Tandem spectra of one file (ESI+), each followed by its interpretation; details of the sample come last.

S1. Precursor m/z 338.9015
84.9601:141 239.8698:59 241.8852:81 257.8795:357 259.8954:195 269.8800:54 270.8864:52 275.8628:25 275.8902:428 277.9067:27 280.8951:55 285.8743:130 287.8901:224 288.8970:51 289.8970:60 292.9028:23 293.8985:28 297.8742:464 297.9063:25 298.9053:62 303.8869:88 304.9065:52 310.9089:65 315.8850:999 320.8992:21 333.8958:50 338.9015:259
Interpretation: Likely inorganic or metal-containing ion. Retention 743 s.

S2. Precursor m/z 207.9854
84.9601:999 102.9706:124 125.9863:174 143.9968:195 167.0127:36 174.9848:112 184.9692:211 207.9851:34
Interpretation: Likely inorganic or metal-containing ion. Retention 744 s.

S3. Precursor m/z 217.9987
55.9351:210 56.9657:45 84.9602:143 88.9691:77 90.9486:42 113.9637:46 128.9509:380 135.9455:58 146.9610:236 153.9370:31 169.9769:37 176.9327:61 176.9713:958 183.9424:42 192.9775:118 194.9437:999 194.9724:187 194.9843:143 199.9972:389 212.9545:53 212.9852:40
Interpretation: Likely inorganic or metal-containing ion. Retention 745 s.

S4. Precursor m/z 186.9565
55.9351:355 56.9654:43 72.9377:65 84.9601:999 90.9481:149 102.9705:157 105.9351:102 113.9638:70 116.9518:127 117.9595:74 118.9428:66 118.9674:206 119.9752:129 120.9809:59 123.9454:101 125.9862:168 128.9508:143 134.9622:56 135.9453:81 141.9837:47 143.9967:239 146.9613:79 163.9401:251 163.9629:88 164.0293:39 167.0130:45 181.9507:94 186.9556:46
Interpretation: Likely inorganic or metal-containing ion. Retention 745 s.

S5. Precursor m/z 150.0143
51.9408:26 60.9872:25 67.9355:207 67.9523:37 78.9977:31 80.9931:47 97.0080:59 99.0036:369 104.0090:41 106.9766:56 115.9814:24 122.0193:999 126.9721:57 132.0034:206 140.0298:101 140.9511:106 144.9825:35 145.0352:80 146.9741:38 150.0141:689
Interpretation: Likely inorganic or metal-containing ion. This scan alone may not settle the call. Retention 745 s.

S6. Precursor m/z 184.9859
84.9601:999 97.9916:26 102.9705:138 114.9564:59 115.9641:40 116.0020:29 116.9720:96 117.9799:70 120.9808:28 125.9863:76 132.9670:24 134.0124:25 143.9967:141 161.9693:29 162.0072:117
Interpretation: Likely inorganic or metal-containing ion. Retention 745 s.

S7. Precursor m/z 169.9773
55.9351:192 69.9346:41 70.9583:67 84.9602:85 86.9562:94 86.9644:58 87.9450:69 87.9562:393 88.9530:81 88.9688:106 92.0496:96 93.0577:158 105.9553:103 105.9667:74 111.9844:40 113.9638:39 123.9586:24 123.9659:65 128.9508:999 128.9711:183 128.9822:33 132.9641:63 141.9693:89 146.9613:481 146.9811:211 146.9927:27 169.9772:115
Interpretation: Likely inorganic or metal-containing ion. Retention 746 s.

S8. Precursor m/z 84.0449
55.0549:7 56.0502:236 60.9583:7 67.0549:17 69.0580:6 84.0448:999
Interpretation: Ion C4H6NO+, likely [M+H]+ of C4H5NO; structure open. Retention 747 s.
Fragment ions: 56.0502 C3H6N+ (CO lost); 84.0448 C4H6NO+ (precursor)

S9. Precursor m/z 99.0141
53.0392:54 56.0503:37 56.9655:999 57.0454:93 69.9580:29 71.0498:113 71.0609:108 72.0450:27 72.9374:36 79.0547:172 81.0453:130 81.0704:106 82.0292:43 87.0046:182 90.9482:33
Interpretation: By mass alone: 53.0392 C4H5+. Retention 747 s.

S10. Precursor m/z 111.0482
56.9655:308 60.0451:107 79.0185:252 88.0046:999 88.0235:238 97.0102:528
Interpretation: No annotation. Retention 748 s.

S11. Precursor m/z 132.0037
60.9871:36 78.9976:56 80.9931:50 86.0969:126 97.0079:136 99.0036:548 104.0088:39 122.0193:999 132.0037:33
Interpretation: Reads as magnesium adduct ion (MgC4H5O2Na+). Retention 748 s.

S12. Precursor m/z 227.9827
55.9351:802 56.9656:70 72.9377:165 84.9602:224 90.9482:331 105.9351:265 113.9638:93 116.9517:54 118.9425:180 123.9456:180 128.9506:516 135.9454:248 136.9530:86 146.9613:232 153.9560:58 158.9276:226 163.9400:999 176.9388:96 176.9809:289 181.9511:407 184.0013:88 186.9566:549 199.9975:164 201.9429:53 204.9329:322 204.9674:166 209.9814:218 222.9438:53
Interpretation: Likely inorganic or metal-containing ion. Retention 748 s.

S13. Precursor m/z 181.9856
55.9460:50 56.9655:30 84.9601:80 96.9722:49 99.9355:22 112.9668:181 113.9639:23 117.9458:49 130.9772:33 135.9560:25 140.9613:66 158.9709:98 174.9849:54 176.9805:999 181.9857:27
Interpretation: Likely inorganic or metal-containing ion. Retention 749 s.

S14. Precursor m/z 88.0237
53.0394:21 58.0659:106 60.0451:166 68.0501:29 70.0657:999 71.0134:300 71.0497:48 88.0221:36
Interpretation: No annotation. Retention 749 s.

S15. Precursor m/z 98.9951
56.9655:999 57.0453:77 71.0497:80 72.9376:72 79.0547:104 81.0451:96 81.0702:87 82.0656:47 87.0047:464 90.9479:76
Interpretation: No annotation. Retention 750 s.

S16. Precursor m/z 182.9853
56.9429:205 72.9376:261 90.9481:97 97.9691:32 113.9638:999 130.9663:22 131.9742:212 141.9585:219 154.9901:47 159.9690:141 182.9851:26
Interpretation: Likely inorganic or metal-containing ion. Retention 750 s.

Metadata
Acquired on: Q Exactive Plus
Preparation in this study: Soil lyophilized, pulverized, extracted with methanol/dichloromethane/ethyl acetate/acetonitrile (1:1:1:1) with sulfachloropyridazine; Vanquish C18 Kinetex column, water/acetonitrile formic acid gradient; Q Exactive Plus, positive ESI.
Sample: material: backyard soil; method: C18 reverse phase, positive mode, Q Exactive Plus; setting: city: Oklahoma City; extract: methanol/dichloromethane/ethyl acetate/acetonitrile 1:1:1:1; state: OK
Dataset: Universtiy of Oklahoma USA soils 2019
Repository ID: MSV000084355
